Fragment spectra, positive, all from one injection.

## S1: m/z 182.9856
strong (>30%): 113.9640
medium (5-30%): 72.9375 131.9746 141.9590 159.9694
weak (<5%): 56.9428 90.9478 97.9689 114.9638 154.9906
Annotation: Likely inorganic or metal-containing ion. Estimated probability 0.80. It comes off at 0.1 min.

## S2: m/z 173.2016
strong (>30%): 100.1122 [C6H14N+ (loss of C4H11N)] 128.1437 [C8H18N+ (loss of C2H7N)]
medium (5-30%): 72.0811 [C4H10N+] 86.0968 [C5H12N+ (loss of C5H13N)] 87.0442 97.0649 101.1157 129.1471 131.9305 131.9514 132.9032 139.0759 149.9408 149.9615
weak (<5%): 71.0496 79.0544 90.9035 109.1016 110.1051 128.1072 131.9672 143.1502 144.1360 148.9773 173.2019 [C10H25N2+ (precursor)]
Annotation: Likely formula C10H24N2 ([M+H]+, ion C10H25N2+). This spectrum alone may not be enough to confirm it. Estimated probability 0.70. It comes off at 0.1 min.

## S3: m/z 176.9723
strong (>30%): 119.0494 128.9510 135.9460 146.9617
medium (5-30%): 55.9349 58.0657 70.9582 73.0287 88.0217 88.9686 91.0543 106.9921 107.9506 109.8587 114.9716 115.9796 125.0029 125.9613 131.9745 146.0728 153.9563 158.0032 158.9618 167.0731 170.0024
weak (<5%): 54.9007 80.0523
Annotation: Likely inorganic or metal-containing ion. Estimated probability 0.80. It comes off at 0.1 min.

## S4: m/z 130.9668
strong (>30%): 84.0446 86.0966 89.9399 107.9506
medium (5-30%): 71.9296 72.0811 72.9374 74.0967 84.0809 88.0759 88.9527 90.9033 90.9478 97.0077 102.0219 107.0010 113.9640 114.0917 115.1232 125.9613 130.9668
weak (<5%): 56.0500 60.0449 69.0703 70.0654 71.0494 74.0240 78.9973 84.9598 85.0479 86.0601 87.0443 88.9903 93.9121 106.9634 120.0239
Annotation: Reads as iron adduct ion (FeC2H5NO2+). A better scan would help confirm this. Estimated probability 0.95. It comes off at 0.1 min.

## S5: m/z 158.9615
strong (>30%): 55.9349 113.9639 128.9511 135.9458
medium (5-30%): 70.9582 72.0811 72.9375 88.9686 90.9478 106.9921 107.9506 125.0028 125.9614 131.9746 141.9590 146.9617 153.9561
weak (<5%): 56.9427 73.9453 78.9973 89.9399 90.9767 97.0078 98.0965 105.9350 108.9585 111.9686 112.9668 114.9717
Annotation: Likely inorganic or metal-containing ion. Estimated probability 0.80. It comes off at 0.1 min.

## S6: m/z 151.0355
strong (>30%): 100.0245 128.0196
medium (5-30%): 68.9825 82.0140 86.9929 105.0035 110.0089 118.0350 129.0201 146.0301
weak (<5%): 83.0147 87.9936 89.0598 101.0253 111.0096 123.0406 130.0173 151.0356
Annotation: Reads as magnesium adduct ion (MgC5H7N2O2+). Estimated probability 0.79. It comes off at 0.1 min.

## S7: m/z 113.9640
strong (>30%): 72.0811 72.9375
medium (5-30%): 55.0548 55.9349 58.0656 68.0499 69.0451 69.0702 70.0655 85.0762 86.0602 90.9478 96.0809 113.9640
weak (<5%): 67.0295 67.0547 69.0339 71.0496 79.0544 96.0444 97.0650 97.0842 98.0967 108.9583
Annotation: Reads as iron adduct ion (FeC2H4NO+). A better scan would help confirm this. Estimated probability 0.95. It comes off at 0.1 min.

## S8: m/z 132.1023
strong (>30%): 86.0966 [C5H12N+ (loss of CH2O2)]
medium (5-30%): 72.0811 [C4H10N+ (loss of C2H4O2)] 72.9375 86.0602 [C4H8NO+ (loss of C2H6O)] 87.1001 88.0760 [C4H10NO+ (loss of C2H4O)] 90.9480 106.9922 113.9638 114.0915 [C6H12NO+ (loss of H2O)] 125.0031 132.1023 [C6H14NO2+ (precursor)]
weak (<5%): 58.0659 62.9295 69.0706 70.0656 71.9500 84.0810 85.0844 88.0219 90.0553 90.9035 98.0967 105.0703 114.0881 115.1237
Annotation: [M+H]+ of C6H13NO2; a weak lead is Leucine, CC(C)CC(N)C(=O)O or something close to it. Estimated probability 0.57. It comes off at 0.2 min.
Ranked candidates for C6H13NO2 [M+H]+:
Leucine, CC(C)CC(N)C(=O)O, p=57%
Isoleucine, CCC(C)C(N)C(=O)O, p=10%
something else, p=33%

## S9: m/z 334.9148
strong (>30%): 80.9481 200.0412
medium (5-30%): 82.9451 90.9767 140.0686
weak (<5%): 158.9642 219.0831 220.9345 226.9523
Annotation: Likely inorganic or metal-containing ion. A better scan would help confirm this. Estimated probability 0.78. It comes off at 0.2 min.

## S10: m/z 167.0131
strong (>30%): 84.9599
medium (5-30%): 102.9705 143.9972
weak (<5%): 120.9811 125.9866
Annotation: Likely inorganic or metal-containing ion. Estimated probability 0.80. It comes off at 0.1 min.

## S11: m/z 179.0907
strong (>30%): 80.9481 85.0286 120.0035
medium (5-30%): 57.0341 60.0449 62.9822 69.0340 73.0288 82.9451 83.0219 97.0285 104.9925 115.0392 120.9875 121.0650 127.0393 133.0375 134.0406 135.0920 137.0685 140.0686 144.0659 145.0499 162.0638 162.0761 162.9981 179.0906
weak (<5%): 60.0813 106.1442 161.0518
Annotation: Fragments with one fitting formula: 73.0288 C3H5O2+, 60.0449 C2H6NO+, 57.0341 C3H5O+. Formula: undetermined. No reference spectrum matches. It comes off at 0.2 min.

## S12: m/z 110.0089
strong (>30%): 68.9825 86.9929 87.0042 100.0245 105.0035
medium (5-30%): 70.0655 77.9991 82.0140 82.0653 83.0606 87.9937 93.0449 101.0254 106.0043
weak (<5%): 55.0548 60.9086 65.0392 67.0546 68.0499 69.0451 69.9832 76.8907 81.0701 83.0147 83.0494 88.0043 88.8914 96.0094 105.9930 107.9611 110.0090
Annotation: Reads as magnesium adduct ion (MgC3H4NO2+). Estimated probability 0.96. It comes off at 0.1 min.

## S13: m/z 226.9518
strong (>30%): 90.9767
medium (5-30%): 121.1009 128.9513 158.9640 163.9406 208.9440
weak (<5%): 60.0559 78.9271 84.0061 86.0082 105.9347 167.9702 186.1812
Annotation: Likely inorganic or metal-containing ion. Estimated probability 0.80. It comes off at 0.1 min.

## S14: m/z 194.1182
strong (>30%): 135.0444 [C8H7O2+ (loss of C3H9N)] 194.1181 [C11H16NO2+ (precursor)]
medium (5-30%): 58.0657 [C3H8N+] 73.0287 [C3H5O2+] 89.0599 125.9646 131.9514 149.9618 153.0276 170.9732 171.0380 172.9777
weak (<5%): 73.9148 83.9300 85.9456 91.8902 102.9482 107.0495 [C7H7O+ (loss of C4H9NO)] 126.9722 131.0694 133.0864 135.0809 [C9H11O+ (loss of C2H5NO)] 136.0478 138.0665 141.9704 149.1328 182.1646
Annotation: Ion formula probably C11H16NO2+. Estimated probability 0.66. It comes off at 0.0 min.
Ranked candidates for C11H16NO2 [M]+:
(3-carboxyphenyl)methyl-trimethylazanium, C[N+](C)(C)Cc1cccc(C(=O)O)c1, p=40%
(4-carboxyphenyl)methyl-trimethylazanium, C[N+](C)(C)Cc1ccc(C(=O)O)cc1, p=5%
something else, p=55%

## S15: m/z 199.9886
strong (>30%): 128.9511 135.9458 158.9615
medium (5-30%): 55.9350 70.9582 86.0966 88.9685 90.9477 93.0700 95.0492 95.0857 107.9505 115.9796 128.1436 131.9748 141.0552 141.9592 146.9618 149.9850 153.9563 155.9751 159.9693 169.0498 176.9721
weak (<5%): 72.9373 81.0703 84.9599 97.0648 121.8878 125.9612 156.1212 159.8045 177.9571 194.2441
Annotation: Likely inorganic or metal-containing ion. Estimated probability 0.80. It comes off at 0.1 min.

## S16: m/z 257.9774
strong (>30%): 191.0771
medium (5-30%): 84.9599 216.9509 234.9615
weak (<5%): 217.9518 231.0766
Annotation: Likely inorganic or metal-containing ion. Estimated probability 0.80. It comes off at 0.2 min.

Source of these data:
Organism or sample type: Homo sapiens
MS platform: Q Exactive
Material: serum
Project: U19 T1000 Serum Untargeted Metabolomics
